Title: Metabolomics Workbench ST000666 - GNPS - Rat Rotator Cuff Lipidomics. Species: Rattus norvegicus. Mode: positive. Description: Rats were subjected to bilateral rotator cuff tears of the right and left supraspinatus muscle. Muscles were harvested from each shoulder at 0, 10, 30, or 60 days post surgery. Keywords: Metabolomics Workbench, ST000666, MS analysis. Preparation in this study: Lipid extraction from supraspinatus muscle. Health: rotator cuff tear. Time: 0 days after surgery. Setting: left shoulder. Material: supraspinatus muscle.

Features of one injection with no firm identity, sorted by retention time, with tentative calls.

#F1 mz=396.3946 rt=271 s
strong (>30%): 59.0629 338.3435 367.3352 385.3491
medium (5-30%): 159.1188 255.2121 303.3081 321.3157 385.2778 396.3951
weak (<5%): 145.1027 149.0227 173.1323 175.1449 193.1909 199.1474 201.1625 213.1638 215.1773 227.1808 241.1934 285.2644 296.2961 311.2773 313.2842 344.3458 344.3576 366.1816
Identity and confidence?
Tentative composition C24H50N3O+. This ion alone may not settle the call. Some main peaks are unassigned, so the spectrum may be mixed.

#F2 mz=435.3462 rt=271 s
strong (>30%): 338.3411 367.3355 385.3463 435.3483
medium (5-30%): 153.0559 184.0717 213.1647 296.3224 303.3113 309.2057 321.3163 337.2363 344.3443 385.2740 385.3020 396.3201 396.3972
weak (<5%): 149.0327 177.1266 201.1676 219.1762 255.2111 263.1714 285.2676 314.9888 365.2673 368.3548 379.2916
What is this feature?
Tentative composition C27H47O4+.

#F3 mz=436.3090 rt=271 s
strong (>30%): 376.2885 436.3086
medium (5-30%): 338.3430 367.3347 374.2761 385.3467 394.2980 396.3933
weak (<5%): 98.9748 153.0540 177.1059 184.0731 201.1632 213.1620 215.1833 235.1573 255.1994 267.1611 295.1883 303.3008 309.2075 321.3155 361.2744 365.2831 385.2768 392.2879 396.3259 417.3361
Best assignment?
Mass differences fit C2H2O to 394.2980, C2H4O2 to 376.2885.

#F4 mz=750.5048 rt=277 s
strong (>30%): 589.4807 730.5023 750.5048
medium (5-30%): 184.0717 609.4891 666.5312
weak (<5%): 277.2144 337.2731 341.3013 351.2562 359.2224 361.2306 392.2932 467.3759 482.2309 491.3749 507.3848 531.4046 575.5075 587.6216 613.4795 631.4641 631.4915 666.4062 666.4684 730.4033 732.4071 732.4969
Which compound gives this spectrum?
Tentative composition C42H73NO8P+.

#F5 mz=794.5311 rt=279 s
strong (>30%): 794.5303 [precursor]
medium (5-30%): 184.0727 611.4651 735.4573 [C39H69NaO9P+ loss of C3H9N] 766.5055 792.5736
weak (<5%): 625.4854 [C40H65O5+ loss of C2H13NNaO4P] 651.4676 651.5239 653.4802 736.4966 758.5604 774.5623 776.5071 792.0207 792.4657 792.4951
Best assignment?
Tentative composition C42H78NNaO9P+. Class: Glycerophospholipids. This scan alone may not settle the call.

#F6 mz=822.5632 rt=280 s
strong (>30%): 822.5614 [precursor]
medium (5-30%): 184.0731 804.5530 [C46H79NO8P+ loss of H2O] 812.5438
weak (<5%): 663.4962 681.5079 788.5593 794.5329 819.9612
Which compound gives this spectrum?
Tentative composition C46H81NO9P+.

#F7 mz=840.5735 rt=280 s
strong (>30%): 840.5714 [precursor]
medium (5-30%): 184.0731 822.5641 [C46H81NO9P+ loss of H2O]
weak (<5%): 341.3057 [C21H41O3+] 681.5073 699.5161 774.5585 782.5435 804.5476 806.5692 808.5676 826.5508 832.5567 837.9199
What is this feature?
Tentative composition C46H83NO10P+.

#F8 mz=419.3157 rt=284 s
strong (>30%): 149.0237 [C8H5O3+] 419.3167 [precursor]
medium (5-30%): 57.0731 71.0877 85.1017 [C6H13+] 127.1488 [C9H19+] 167.0326 184.0733 275.1636 [C17H23O3+ loss of C9H20O] 293.1752 [C17H25O4+ loss of C9H18] 341.1801 351.1865
weak (<5%): 163.0139 195.0381 293.1900 333.1719 333.1912 334.1733 335.1823 336.1998 339.2175 342.1826 352.1962 353.2088 359.0157 359.1789 359.1913 376.1908
What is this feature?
C26H43O4+; most likely C26H42O4 as [M+H]+. No structure assigned. This scan alone may not settle the call.
Ranked candidates for C26H42O4 [M+H]+: Diisononyl phthalate, CC(C)CCCCCCOC(=O)c1ccccc1C(=O)OCCCCCCC(C)C, p=0.30 | Bis(3,5,5-trimethylhexyl) phthalate, CC(CCOC(=O)c1ccccc1C(=O)OCCC(C)CC(C)(C)C)CC(C)(C)C, p=0.04 | something else, p=0.66

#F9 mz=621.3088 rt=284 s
strong (>30%): 509.1839 [C25H35O7P2+ loss of C8H16] 621.3113 [precursor]
medium (5-30%): 149.0233 [C8H5O3+] 184.0724 223.0511 [C11H12O3P+] 279.1136 335.1758 342.9179 419.3146 [C26H43O4+] 427.0114 445.0211 453.1246 [C21H27O7P2+ loss of C12H24] 565.2484 [C29H43O7P2+ loss of C4H8] 603.0280
weak (<5%): 243.1775 250.9932 271.2037 275.1646 [C17H23O3+] 293.1755 [C17H25O4+] 324.9038 341.1797 377.2041 397.0621 [C17H19O7P2+] 419.3807 478.3221 [C28H47O4P+•] 505.3480 526.2165 603.4619
Best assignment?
C33H51O7P2+; most likely C33H50O7P2 as [M+H]+. No structure assigned. Class: Benzene and substituted derivatives. This scan alone may not settle the call.
Ranked candidates for C33H50O7P2 [M+H]+: CC(C)(C)c1ccc(OP2OCC3(CO2)COP(=O)(Oc2ccc(C(C)(C)C)cc2C(C)(C)C)OC3)c(C(C)(C)C)c1, p=0.29 | CC(C)(C)c1ccc(OP2(=O)OCC3(CO2)COP(=O)(c2ccc(C(C)(C)C)cc2C(C)(C)C)OC3)c(C(C)(C)C)c1 (in silico), p=0.03 | something else, p=0.68

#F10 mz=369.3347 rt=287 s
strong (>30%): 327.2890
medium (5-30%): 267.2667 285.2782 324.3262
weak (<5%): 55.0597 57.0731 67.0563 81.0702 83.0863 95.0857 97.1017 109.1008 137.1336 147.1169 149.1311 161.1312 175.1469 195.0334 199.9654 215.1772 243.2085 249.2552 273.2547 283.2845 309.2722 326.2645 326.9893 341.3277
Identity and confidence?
Mass differences fit C3H6 to 327.2890. Formula candidates: C23H45O3+ (55% of fragment height). The first would be C23H44O3 as [M+H]+. If C23H45O3+: peaks explained: 327.2890 C20H39O3+, 285.2782 C18H37O2+, 95.0857 C7H11+.

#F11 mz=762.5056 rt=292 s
strong (>30%): 762.5085 [precursor]
medium (5-30%): 399.2532 [C25H35O4+] 621.4885 [C41H65O4+ loss of C2H8NO4P] 704.4647 [C40H67NO7P+ loss of C3H6O] 726.5084
weak (<5%): 184.0725 279.2687 [C19H35O+] 341.3055 [C21H41O3+] 364.2622 464.2198 479.2192 522.2617 [C27H41NO7P+] 573.4861 [C37H65O4+ loss of C6H8NO4P] 585.4879 [C38H65O4+ loss of C5H8NO4P] 744.5015
Identity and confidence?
Tentative composition C43H73NO8P+.

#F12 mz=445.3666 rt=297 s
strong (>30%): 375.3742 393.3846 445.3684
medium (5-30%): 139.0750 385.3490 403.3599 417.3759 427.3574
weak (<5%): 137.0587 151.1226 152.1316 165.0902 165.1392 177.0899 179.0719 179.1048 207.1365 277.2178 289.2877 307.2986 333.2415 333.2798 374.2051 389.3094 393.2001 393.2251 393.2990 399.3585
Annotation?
Tentative composition C29H49O3+. This scan alone may not settle the call. Some main peaks are unassigned, so the spectrum may be mixed.

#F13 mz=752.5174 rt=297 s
strong (>30%): 683.4639 [C38H68O8P+ loss of C4H7N] 683.5554 752.5237 [precursor]
medium (5-30%): 184.0733 445.3662 [C29H49O3+] 611.5034 [C40H67O4+ loss of C2H8NO4P] 623.5049
weak (<5%): 286.2488 341.3095 375.3715 393.3875 427.3620 445.2985 605.4426 605.4810 611.4579 623.0417 623.3638 623.4008 623.4273 623.4670 623.5320 623.5848 665.4347 681.2983 681.3714 683.3049 683.6435
Best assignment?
Tentative composition C42H75NO8P+. This scan alone may not settle the call.

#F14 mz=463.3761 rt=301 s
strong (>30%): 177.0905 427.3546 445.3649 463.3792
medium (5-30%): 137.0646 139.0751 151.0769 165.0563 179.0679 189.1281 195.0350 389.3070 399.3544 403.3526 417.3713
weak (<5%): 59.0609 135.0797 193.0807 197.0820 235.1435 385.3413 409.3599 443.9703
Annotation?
Tentative composition C29H51O4+. This scan alone may not settle the call.

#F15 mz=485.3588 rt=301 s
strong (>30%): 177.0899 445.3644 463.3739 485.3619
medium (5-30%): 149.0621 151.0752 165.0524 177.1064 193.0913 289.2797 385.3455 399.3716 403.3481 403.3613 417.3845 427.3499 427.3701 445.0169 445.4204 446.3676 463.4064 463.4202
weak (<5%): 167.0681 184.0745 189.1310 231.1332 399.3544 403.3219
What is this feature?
The ion is C29H50NaO4+. This ion alone may not settle the call.

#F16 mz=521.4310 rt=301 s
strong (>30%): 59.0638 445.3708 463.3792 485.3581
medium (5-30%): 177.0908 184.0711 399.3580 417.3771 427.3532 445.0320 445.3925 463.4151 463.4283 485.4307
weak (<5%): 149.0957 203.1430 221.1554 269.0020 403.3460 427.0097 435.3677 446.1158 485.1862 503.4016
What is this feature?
Tentative composition C31H57N2O4+. This ion alone may not settle the call.

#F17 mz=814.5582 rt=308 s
strong (>30%): 814.5586 [precursor]
medium (5-30%): 184.0734 646.4069 [C33H61NO9P+ loss of C11H20O] 780.5549 796.5490 [C44H79NO9P+ loss of H2O] 808.5562
weak (<5%): 594.3771 608.3917 [C30H59NO9P+] 622.4084 623.5042 648.4226 [C33H63NO9P+ loss of C11H18O] 660.4229 [C34H63NO9P+ loss of C10H18O] 662.4398 778.5375 [C44H77NO8P+ loss of 2 H2O] 790.5384 811.9855
Which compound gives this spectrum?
Tentative composition C44H81NO10P+. Class: Glycerophospholipids.

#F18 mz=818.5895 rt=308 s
strong (>30%): 184.0734 800.5797 [C44H83NO9P+ loss of H2O] 818.5867 [precursor]
medium (5-30%): 784.5850 814.5598
weak (<5%): 578.3799 623.5021 635.4633 646.4058 649.5158 678.4715 730.4991 [C39H73NO9P+ loss of C5H12O] 759.4575 780.5562 782.5687 [C44H81NO8P+ loss of 2 H2O] 783.5788 796.5454 801.5872 815.9990
Which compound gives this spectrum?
A weak lead: PC 36:2;O2, C44H84NO10P, [M+H]+.

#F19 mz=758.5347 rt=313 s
strong (>30%): 184.0731 617.5140 [C39H69O5+ loss of C2H8NO4P]
medium (5-30%): 495.4041 [C30H55O5+] 535.4341 [C33H59O5+] 599.5049 [C39H67O4+ loss of C2H10NO5P] 605.4765 [C37H65O6+ loss of C4H12NO3P] 608.4648 658.4429 [C35H65NO8P+ loss of C6H12O] 663.4816 740.5222 [C41H75NO8P+ loss of H2O]
weak (<5%): 277.2163 [C18H29O2+] 293.2093 341.3061 367.2491 618.4175 640.5135
What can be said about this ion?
Tentative composition C41H77NO9P+. This scan alone may not settle the call.
